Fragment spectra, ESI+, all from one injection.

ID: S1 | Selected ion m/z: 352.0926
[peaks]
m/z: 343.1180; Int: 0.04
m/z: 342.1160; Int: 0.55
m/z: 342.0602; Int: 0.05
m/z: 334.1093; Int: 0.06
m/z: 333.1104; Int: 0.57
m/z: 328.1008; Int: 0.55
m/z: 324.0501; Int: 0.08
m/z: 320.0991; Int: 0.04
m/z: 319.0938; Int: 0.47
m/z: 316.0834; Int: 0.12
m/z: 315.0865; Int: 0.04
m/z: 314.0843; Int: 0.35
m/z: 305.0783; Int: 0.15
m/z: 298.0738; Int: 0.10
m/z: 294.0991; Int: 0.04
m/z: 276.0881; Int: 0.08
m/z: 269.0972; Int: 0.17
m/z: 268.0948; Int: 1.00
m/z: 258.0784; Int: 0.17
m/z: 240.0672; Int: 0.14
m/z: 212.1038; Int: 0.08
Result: Likely Coumarin 314, CCOC(=O)c1cc2cc3c4c(c2oc1=O)CCCN4CCC3 (C18H19NO4, [M+K]+). Some main peaks are unassigned, so the spectrum may be mixed. Retention 5.1 min.

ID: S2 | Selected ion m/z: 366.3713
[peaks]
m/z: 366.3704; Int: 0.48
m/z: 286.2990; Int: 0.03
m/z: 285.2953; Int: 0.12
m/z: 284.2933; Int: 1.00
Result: Tentatively N-cyclohexyloctadecanamide, CCCCCCCCCCCCCCCCCC(=O)NC1CCCCC1 or a related isomer (C24H47NO, [M+H]+). Retention 9.0 min.
Fragment ions: m/z 284.2933 C18H38NO+ loss of C6H10; m/z 366.3704 precursor
Chance of each structure for C24H47NO [M+H]+: N-cyclohexyloctadecanamide, CCCCCCCCCCCCCCCCCC(=O)NC1CCCCC1 (0.66); not listed (0.34)

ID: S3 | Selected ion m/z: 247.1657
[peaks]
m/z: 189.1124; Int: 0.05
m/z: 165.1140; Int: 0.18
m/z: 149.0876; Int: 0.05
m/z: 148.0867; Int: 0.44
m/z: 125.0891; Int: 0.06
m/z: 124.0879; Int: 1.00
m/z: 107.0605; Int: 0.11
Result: Tentative composition C12H19N6+. Retention 9.4 min.
Fragment ions: m/z 107.0605 C6H7N2+; m/z 124.0879 C6H10N3+; m/z 148.0867 C8H10N3+ loss of C4H9N3; m/z 165.1140 C8H13N4+ loss of C4H6N2; m/z 189.1124 C10H13N4+ loss of C2H6N2

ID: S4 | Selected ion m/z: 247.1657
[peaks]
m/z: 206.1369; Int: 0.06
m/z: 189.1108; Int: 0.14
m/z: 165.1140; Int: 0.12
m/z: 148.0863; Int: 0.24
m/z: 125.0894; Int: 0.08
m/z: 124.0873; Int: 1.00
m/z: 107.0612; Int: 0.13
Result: Tentative composition C12H19N6+. Retention 9.5 min.
Fragment ions: m/z 107.0612 C6H7N2+; m/z 124.0873 C6H10N3+; m/z 148.0863 C8H10N3+ loss of C4H9N3; m/z 165.1140 C8H13N4+ loss of C4H6N2

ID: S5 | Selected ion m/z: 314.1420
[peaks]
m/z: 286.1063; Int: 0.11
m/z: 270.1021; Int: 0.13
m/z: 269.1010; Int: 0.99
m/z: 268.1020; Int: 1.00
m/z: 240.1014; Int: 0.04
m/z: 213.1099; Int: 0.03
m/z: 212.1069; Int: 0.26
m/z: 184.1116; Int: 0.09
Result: Probably not a sample metabolite as such: calcium adduct ion, CaC17H24NO2+. Retention 5.0 min.

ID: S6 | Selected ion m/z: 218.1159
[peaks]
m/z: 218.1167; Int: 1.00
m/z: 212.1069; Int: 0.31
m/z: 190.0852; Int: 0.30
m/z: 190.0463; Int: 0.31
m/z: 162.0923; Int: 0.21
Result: The ion is C13H16NO2+. A better scan would help confirm this. Retention 5.1 min.

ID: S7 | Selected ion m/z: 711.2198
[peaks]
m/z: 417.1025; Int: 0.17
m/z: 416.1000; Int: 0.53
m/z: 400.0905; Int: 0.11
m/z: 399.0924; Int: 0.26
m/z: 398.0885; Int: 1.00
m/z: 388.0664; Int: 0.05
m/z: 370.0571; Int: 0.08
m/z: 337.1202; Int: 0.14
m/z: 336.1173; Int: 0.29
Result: Tentative formulas, best first: C26H39N4O19+, score 0.12. Retention 5.0 min.

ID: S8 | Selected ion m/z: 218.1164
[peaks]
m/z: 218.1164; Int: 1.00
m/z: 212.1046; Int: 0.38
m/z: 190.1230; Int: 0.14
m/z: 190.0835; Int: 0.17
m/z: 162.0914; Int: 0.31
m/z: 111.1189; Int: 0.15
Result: The ion is C13H16NO2+. A better scan would help confirm this. Retention 5.1 min.

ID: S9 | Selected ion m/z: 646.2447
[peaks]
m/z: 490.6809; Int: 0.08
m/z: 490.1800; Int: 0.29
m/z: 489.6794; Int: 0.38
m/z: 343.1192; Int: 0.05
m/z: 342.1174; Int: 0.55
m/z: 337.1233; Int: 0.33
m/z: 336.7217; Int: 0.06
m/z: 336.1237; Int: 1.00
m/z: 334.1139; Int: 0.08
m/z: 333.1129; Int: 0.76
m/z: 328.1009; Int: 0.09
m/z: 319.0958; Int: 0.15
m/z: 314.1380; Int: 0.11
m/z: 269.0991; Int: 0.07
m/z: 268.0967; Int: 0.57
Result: Tentative formulas, best first: C39H36NO8+, score 0.14. Retention 5.0 min.

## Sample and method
Preparation in this study: Extraction in 2:2:1 ethyl acetate:methanol:water, resuspended in 9:1 methanol:water with glycocholic acid; Agilent 1290 UHPLC C18 Kinetex column, Maxis QTOF, positive ESI, data-dependent MS/MS.
Run type: standard
Material: retention time standard mix
Study: 3D Nightshades Soils, Blanks, Standards
Accession: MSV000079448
